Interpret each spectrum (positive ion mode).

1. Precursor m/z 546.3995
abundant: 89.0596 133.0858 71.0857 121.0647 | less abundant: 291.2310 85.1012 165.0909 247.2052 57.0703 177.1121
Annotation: Tentatively CCCCCCCCCc1ccc(OCCOCCOCCOCCOCCOCCOCCO)cc1 or a related isomer (C29H52O8, [M+NH4]+). Class: Benzene and substituted derivatives. Estimated probability 0.52. Retention 6.7 min.
Assigned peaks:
  57.0703 C4H9+
  71.0857 C5H11+
  85.1012 C6H13+
  121.0647 C8H9O+
  165.0909 C10H13O2+
  247.2052 C17H27O+
  291.2310 C19H31O2+
Structure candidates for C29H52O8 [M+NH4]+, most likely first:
  0.22 CCCCCCCCCc1ccc(OCCOCCOCCOCCOCCOCCOCCO)cc1
  0.18 CCCCCCC(C)(C)c1ccc(OCCOCCOCCOCCOCCOCCOCCO)cc1
  0.60 not listed

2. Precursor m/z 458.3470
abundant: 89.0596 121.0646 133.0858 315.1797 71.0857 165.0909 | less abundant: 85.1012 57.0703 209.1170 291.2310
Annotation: Tentatively CCCCCCCCCc1ccc(OCCOCCOCCOCCOCCO)cc1 or a related isomer (C25H44O6, [M+NH4]+). Class: Benzene and substituted derivatives. Estimated probability 0.51. Retention 6.7 min.
Assigned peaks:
  57.0703 C4H9+
  71.0857 C5H11+
  85.1012 C6H13+
  121.0646 C8H9O+
  165.0909 C10H13O2+
  209.1170 C12H17O3+
  315.1797 C16H27O6+ (C9H21N lost)
Structure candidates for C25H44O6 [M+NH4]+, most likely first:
  0.28 CCCCCCC(C)(C)c1ccc(OCCOCCOCCOCCOCCO)cc1
  0.14 CCCCCCCCCc1ccc(OCCOCCOCCOCCOCCO)cc1
  0.58 not listed

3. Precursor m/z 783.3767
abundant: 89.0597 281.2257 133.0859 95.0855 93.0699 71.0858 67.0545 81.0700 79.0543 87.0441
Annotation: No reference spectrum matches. No confident formula. By mass alone: 95.0855 C7H11+, 93.0699 C7H9+, 89.0597 C4H9O2+, 87.0441 C4H7O2+, 81.0700 C6H9+, 79.0543 C6H7+, 71.0858 C5H11+, 67.0545 C5H7+. Retention 6.7 min.

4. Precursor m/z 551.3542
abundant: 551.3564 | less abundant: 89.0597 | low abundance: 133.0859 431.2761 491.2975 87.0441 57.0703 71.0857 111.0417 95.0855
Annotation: Tentative composition C29H52NaO8+. Estimated probability 0.59. Retention 6.7 min.
Assigned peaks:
  57.0703 C4H9+
  71.0857 C5H11+
  87.0441 C4H7O2+
  95.0855 C7H11+
  111.0417 C4H8NaO2+
  431.2761 C24H40NaO5+ (C5H12O3 lost)
  491.2975 C26H44NaO7+ (C3H8O lost)
  551.3564 precursor
Structure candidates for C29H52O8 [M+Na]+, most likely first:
  0.06 CCCCCCCCCc1ccc(OCCOCCOCCOCCOCCOCCOCCO)cc1
  0.05 CCCCCCC(C)(C)c1ccc(OCCOCCOCCOCCOCCOCCOCCO)cc1
  0.89 not listed

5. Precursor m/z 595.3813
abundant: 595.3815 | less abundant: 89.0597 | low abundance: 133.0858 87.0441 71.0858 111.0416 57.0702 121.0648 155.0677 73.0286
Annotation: Likely CCCCCCCCCc1ccc(OCCOCCOCCOCCOCCOCCOCCOCCO)cc1 (C31H56O9, [M+Na]+). Estimated probability 0.72. Retention 6.7 min.
Assigned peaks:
  57.0702 C4H9+ (*CCCC)
  71.0858 C5H11+ (*CCCCC)
  73.0286 C3H5O2+
  87.0441 C4H7O2+
  111.0416 C4H8NaO2+
  121.0648 C8H9O+
  155.0677 C6H12NaO3+
  595.3815 precursor
Structure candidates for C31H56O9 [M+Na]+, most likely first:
  0.72 CCCCCCCCCc1ccc(OCCOCCOCCOCCOCCOCCOCCOCCO)cc1
  0.28 not listed

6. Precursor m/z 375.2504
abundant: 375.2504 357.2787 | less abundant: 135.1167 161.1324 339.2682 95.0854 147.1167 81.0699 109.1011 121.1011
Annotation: Tentative composition C23H35O4+. A better scan would help confirm this. Estimated probability 0.70. Retention 6.7 min.
Assigned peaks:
  81.0699 C6H9+
  95.0854 C7H11+
  109.1011 C8H13+
  121.1011 C9H13+
  135.1167 C10H15+
  147.1167 C11H15+
  161.1324 C12H17+
  375.2504 precursor

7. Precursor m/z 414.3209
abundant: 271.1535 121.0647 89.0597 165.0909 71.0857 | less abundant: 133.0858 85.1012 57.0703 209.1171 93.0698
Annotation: Tentatively nonoxynol 4, CCCCCCCCCc1ccc(OCCOCCOCCOCCO)cc1 or a related isomer (C23H40O5, [M+NH4]+). Estimated probability 0.51. Retention 6.8 min.
Assigned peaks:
  57.0703 C4H9+
  71.0857 C5H11+
  85.1012 C6H13+
  93.0698 C7H9+
  121.0647 C8H9O+
  165.0909 C10H13O2+
  209.1171 C12H17O3+
  271.1535 C14H23O5+ (C9H21N lost)
Structure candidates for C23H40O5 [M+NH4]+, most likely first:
  0.30 CCCCCCC(C)(C)c1ccc(OCCOCCOCCOCCO)cc1
  0.19 nonoxynol 4, CCCCCCCCCc1ccc(OCCOCCOCCOCCO)cc1
  0.51 not listed

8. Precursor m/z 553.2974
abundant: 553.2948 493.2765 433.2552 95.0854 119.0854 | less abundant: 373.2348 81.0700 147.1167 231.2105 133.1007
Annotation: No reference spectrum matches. Tentative formulas, best first: C27H46NaO10+, score 0.23. Losses from the precursor: C2H4O2 to 493.2765, C6H12O6 to 373.2348. By mass alone: 147.1167 C11H15+, 119.0854 C9H11+, 95.0854 C7H11+, 81.0700 C6H9+. Retention 6.8 min.

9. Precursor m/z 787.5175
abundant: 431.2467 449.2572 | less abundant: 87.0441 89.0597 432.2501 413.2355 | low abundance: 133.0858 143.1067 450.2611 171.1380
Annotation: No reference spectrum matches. No confident formula. By mass alone: 143.1067 C8H15O2+, 89.0597 C4H9O2+, 87.0441 C4H7O2+. Retention 6.8 min.

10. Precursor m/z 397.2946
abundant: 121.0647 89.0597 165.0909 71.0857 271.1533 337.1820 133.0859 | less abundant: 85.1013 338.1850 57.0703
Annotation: Tentatively nonoxynol 4, CCCCCCCCCc1ccc(OCCOCCOCCOCCO)cc1 or a related isomer (C23H40O5, [M+H]+). Estimated probability 0.50. Retention 6.8 min.
Assigned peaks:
  57.0703 C4H9+
  71.0857 C5H11+
  85.1013 C6H13+
  121.0647 C8H9O+
  165.0909 C10H13O2+
  271.1533 C14H23O5+ (C9H18 lost)
Structure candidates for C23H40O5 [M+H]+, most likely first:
  0.17 CCCCCCC(C)(C)c1ccc(OCCOCCOCCOCCO)cc1
  0.15 nonoxynol 4, CCCCCCCCCc1ccc(OCCOCCOCCOCCO)cc1
  0.68 not listed

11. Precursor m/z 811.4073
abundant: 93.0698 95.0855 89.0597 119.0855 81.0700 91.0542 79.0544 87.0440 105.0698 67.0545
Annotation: C39H64NaO16+; most likely C39H64O16 as [M+Na]+. No structure assigned. Another ion of the same compound would help confirm this. Estimated probability 0.73. Retention 6.8 min.
Assigned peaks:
  67.0545 C5H7+
  79.0544 C6H7+
  81.0700 C6H9+
  87.0440 C4H7O2+
  89.0597 C4H9O2+
  91.0542 C7H7+
  93.0698 C7H9+
  95.0855 C7H11+
  105.0698 C8H9+
  119.0855 C9H11+

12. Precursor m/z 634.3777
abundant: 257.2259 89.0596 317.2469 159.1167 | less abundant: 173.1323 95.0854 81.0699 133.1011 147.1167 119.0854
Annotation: Tentative composition C31H56NO12+. The call may need more than this one scan. Estimated probability 0.52. Retention 6.8 min.
Assigned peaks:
  81.0699 C6H9+
  89.0596 C4H9O2+
  95.0854 C7H11+
  119.0854 C9H11+
  147.1167 C11H15+
  159.1167 C12H15+
  173.1323 C13H17+
  257.2259 C19H29+
  317.2469 C21H33O2+

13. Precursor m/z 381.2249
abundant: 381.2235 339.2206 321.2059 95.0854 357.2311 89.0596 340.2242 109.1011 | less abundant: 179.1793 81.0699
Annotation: C19H34NaO6+; most likely C19H34O6 as [M+Na]+. No structure assigned. Estimated probability 0.98. Retention 6.8 min.
Assigned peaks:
  81.0699 C6H9+
  89.0596 C4H9O2+
  95.0854 C7H11+
  109.1011 C8H13+
  179.1793 C13H23+
  321.2059 C19H29O4+ (H5NaO2 lost)
  381.2235 precursor
Structure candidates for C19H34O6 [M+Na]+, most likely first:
  0.10 CCCCCCCCCCC(OC(C)=O)C(COC(C)=O)OC(C)=O (in silico)
  0.07 (8,10-diacetyloxy-5,7,9-trimethyldecyl) acetate, CC(=O)OCCCCC(C)CC(C)C(OC(C)=O)C(C)COC(C)=O
  0.03 2,2-bis(acetyloxymethyl)undecyl acetate, CCCCCCCCCC(COC(C)=O)(COC(C)=O)COC(C)=O
  0.80 not listed

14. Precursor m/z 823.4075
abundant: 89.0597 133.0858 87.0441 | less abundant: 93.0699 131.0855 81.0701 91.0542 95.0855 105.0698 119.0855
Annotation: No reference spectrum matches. No confident formula. By mass alone: 131.0855 C10H11+, 119.0855 C9H11+, 105.0698 C8H9+, 95.0855 C7H11+, 93.0699 C7H9+, 91.0542 C7H7+, 89.0597 C4H9O2+, 87.0441 C4H7O2+, 81.0701 C6H9+. Retention 6.8 min.

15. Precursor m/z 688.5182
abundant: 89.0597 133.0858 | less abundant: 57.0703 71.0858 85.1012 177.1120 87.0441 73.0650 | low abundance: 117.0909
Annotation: Tentatively CCCCCCCCCCCCOCCOCCOCCOCCOCCOCCOCCOCCOCCOCCOCCO or a related isomer (C34H70O12, [M+NH4]+). Estimated probability 0.57. Retention 6.8 min.
Assigned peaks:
  57.0703 C4H9+
  71.0858 C5H11+
  73.0650 C4H9O+
  85.1012 C6H13+
  87.0441 C4H7O2+
  89.0597 C4H9O2+
  117.0909 C6H13O2+
  177.1120 C8H17O4+
Structure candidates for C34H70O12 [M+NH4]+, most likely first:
  0.57 CCCCCCCCCCCCOCCOCCOCCOCCOCCOCCOCCOCCOCCOCCOCCO
  0.43 not listed

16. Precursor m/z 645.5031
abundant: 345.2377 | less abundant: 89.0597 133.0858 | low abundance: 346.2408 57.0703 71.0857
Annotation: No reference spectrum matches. Tentative formulas, best first: C35H69N2O8+, score 0.56. Under C35H69N2O8+: fragment formulas: 345.2377 C17H33N2O5+, 71.0857 C5H11+, 57.0703 C4H9+. Retention 6.8 min.

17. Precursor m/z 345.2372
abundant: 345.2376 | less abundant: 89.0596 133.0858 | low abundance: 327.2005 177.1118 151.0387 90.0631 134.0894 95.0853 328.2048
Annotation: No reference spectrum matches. No confident formula. By mass alone: 95.0853 C7H11+, 89.0596 C4H9O2+. Retention 6.8 min.

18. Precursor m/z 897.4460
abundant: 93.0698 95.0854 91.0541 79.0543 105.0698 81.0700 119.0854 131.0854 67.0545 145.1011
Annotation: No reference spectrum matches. No confident formula. By mass alone: 145.1011 C11H13+, 131.0854 C10H11+, 119.0854 C9H11+, 105.0698 C8H9+, 95.0854 C7H11+, 93.0698 C7H9+, 91.0541 C7H7+, 81.0700 C6H9+, 79.0543 C6H7+, 67.0545 C5H7+. Retention 6.9 min.

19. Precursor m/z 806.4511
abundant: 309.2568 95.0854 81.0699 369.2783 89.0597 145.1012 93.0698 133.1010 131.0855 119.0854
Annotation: C39H68NO16+; most likely C39H64O16 as [M+NH4]+. No structure assigned. Class: Steroids and steroid derivatives. Estimated probability 0.79. Retention 6.9 min.
Assigned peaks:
  81.0699 C6H9+
  89.0597 C4H9O2+
  93.0698 C7H9+
  95.0854 C7H11+
  119.0854 C9H11+
  131.0855 C10H11+
  145.1012 C11H13+
  309.2568 C23H33+
  369.2783 C25H37O2+

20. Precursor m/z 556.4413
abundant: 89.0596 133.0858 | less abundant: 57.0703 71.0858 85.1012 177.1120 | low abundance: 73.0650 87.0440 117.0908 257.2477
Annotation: [M+NH4]+ of C28H58O9; probably Octaethylene glycol monododecyl ether, CCCCCCCCCCCCOCCOCCOCCOCCOCCOCCOCCOCCO or a near isomer. Class: Organooxygen compounds. Estimated probability 0.74. Retention 6.9 min.
Assigned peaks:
  57.0703 C4H9+
  71.0858 C5H11+
  73.0650 C4H9O+
  85.1012 C6H13+
  87.0440 C4H7O2+
  89.0596 C4H9O2+
  117.0908 C6H13O2+
  177.1120 C8H17O4+
  257.2477 C16H33O2+
Structure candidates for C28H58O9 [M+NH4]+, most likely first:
  0.74 Octaethylene glycol monododecyl ether, CCCCCCCCCCCCOCCOCCOCCOCCOCCOCCOCCOCCO
  0.26 not listed

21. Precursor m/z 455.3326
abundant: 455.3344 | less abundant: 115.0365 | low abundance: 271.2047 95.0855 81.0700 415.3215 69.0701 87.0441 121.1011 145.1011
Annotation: C24H48NaO6+; most likely C24H48O6 as [M+Na]+. No structure assigned. A better scan would help confirm this. Estimated probability 0.92. Retention 6.9 min.
Assigned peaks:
  69.0701 C5H9+
  81.0700 C6H9+
  87.0441 C4H7O2+
  95.0855 C7H11+
  115.0365 C3H8NaO3+
  121.1011 C9H13+
  145.1011 C11H13+
  455.3344 precursor

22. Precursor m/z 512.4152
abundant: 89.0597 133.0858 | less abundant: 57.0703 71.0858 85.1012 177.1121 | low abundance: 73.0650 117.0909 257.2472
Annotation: Tentatively Dodecylheptaglycol, CCCCCCCCCCCCOCCOCCOCCOCCOCCOCCOCCO or a related isomer (C26H54O8, [M+NH4]+). Class: Organooxygen compounds. Estimated probability 0.54. Retention 6.9 min.
Assigned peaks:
  57.0703 C4H9+
  71.0858 C5H11+
  73.0650 C4H9O+
  85.1012 C6H13+
  89.0597 C4H9O2+
  117.0909 C6H13O2+
  177.1121 C8H17O4+
  257.2472 C16H33O2+
Structure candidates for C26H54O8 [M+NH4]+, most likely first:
  0.54 Dodecylheptaglycol, CCCCCCCCCCCCOCCOCCOCCOCCOCCOCCOCCO
  0.46 not listed

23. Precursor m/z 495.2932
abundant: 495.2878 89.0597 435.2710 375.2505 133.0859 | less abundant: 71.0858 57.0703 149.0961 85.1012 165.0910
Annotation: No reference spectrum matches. No confident formula. Losses from the precursor: C2H4O2 to 435.2710. By mass alone: 149.0961 C10H13O+, 89.0597 C4H9O2+, 85.1012 C6H13+, 71.0858 C5H11+, 57.0703 C4H9+. Retention 6.9 min.

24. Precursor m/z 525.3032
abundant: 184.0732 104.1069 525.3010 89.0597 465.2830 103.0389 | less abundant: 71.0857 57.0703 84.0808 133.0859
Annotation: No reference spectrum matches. No confident formula. Losses from the precursor: C2H4O2 to 465.2830. By mass alone: 104.1069 C5H14NO+, 103.0389 C4H7O3+, 89.0597 C4H9O2+, 84.0808 C5H10N+, 71.0857 C5H11+, 57.0703 C4H9+. Retention 6.9 min.

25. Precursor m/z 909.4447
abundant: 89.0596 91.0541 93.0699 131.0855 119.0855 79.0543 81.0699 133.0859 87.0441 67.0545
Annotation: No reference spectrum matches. No confident formula. By mass alone: 131.0855 C10H11+, 119.0855 C9H11+, 93.0699 C7H9+, 91.0541 C7H7+, 89.0596 C4H9O2+, 87.0441 C4H7O2+, 81.0699 C6H9+, 79.0543 C6H7+, 67.0545 C5H7+. Retention 6.9 min.

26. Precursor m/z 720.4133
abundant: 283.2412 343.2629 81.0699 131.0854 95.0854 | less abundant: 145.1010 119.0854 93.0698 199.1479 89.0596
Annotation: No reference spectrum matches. Tentative formulas, best first: C35H62NO14+, score 0.20. By mass alone: 145.1010 C11H13+, 131.0854 C10H11+, 119.0854 C9H11+, 95.0854 C7H11+, 93.0698 C7H9+, 89.0596 C4H9O2+, 81.0699 C6H9+. Retention 6.9 min.

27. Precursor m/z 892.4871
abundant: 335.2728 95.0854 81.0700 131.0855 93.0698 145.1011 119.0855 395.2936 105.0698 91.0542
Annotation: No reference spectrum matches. No confident formula. By mass alone: 145.1011 C11H13+, 131.0855 C10H11+, 119.0855 C9H11+, 105.0698 C8H9+, 95.0854 C7H11+, 93.0698 C7H9+, 91.0542 C7H7+, 81.0700 C6H9+. Retention 6.9 min.

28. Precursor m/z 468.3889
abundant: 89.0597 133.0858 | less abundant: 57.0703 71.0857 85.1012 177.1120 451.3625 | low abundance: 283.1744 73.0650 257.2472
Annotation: Tentatively Hexaethylene glycol monododecyl ether, CCCCCCCCCCCCOCCOCCOCCOCCOCCOCCO or a related isomer (C24H50O7, [M+NH4]+). Class: Organooxygen compounds. Estimated probability 0.57. Retention 6.9 min.
Assigned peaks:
  57.0703 C4H9+
  71.0857 C5H11+
  73.0650 C4H9O+
  85.1012 C6H13+
  257.2472 C16H33O2+
  283.1744 C12H27O7+ (C12H27N lost)
  451.3625 C24H51O7+ (NH3 lost)
Structure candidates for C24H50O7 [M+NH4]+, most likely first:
  0.57 Hexaethylene glycol monododecyl ether, CCCCCCCCCCCCOCCOCCOCCOCCOCCOCCO
  0.43 not listed

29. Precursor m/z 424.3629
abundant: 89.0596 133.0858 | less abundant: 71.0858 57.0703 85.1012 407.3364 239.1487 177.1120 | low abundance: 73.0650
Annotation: Tentatively Laureth-5, CCCCCCCCCCCCOCCOCCOCCOCCOCCO or a related isomer (C22H46O6, [M+NH4]+). Estimated probability 0.69. Retention 6.9 min.
Assigned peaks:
  57.0703 C4H9+
  71.0858 C5H11+
  73.0650 C4H9O+
  85.1012 C6H13+
  239.1487 C10H23O6+ (C12H27N lost)
  407.3364 C22H47O6+ (NH3 lost)
Structure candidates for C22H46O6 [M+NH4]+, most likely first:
  0.69 Laureth-5, CCCCCCCCCCCCOCCOCCOCCOCCOCCO
  0.07 CCCCCC(C)CCCCCOCCOCCOCCOCCOCCO
  0.06 CCCCCCCCC(C)CCOCCOCCOCCOCCOCCO
  0.03 CCCCCCC(C)CCCCOCCOCCOCCOCCOCCO
  0.15 not listed

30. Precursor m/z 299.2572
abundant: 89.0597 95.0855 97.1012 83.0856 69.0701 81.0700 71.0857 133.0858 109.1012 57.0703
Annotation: C18H35O3+; most likely C18H34O3 as [M+H]+. No structure assigned. Estimated probability 0.74. Retention 6.9 min.
Assigned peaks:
  57.0703 C4H9+
  69.0701 C5H9+
  71.0857 C5H11+
  81.0700 C6H9+
  83.0856 C6H11+
  95.0855 C7H11+
  97.1012 C7H13+
  109.1012 C8H13+ (C10H22O3 lost)

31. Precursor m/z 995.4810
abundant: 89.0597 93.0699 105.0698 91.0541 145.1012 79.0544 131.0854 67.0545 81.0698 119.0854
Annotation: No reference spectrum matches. No confident formula. By mass alone: 145.1012 C11H13+, 131.0854 C10H11+, 119.0854 C9H11+, 105.0698 C8H9+, 93.0699 C7H9+, 91.0541 C7H7+, 89.0597 C4H9O2+, 81.0698 C6H9+, 79.0544 C6H7+, 67.0545 C5H7+. Retention 6.9 min.

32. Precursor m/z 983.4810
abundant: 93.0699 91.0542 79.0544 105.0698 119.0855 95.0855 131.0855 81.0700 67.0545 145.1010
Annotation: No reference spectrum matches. No confident formula. By mass alone: 145.1010 C11H13+, 131.0855 C10H11+, 119.0855 C9H11+, 105.0698 C8H9+, 95.0855 C7H11+, 93.0699 C7H9+, 91.0542 C7H7+, 81.0700 C6H9+, 79.0544 C6H7+, 67.0545 C5H7+. Retention 6.9 min.

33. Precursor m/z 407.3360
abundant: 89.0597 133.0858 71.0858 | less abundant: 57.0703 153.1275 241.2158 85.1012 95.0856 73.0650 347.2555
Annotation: [M+H]+ of C22H46O6; probably Laureth-5, CCCCCCCCCCCCOCCOCCOCCOCCOCCO or a near isomer. Class: Organooxygen compounds. Estimated probability 0.82. Retention 7.0 min.
Assigned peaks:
  57.0703 C4H9+
  71.0858 C5H11+
  73.0650 C4H9O+
  85.1012 C6H13+
  95.0856 C7H11+
  153.1275 C10H17O+
Structure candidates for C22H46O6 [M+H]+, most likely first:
  0.82 Laureth-5, CCCCCCCCCCCCOCCOCCOCCOCCOCCO
  0.18 not listed

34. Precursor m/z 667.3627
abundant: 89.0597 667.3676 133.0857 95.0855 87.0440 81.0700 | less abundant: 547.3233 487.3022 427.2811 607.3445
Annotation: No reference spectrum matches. Tentative formulas, best first: C30H55N2O14+, score 0.14. Losses from the precursor: C2H4O2 to 607.3445, C6H12O6 to 487.3022. By mass alone: 95.0855 C7H11+, 89.0597 C4H9O2+, 87.0440 C4H7O2+, 81.0700 C6H9+. Retention 7.0 min.

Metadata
Organism or sample type: Homo sapiens
Mass spectrometer: Q Exactive
Study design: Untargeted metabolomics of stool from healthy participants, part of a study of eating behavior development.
Clinical group: healthy
Extract: ethanol-water (9:1)
Method: C18 RP-UHPLC, Q Exactive, positive mode
Material: stool
Study: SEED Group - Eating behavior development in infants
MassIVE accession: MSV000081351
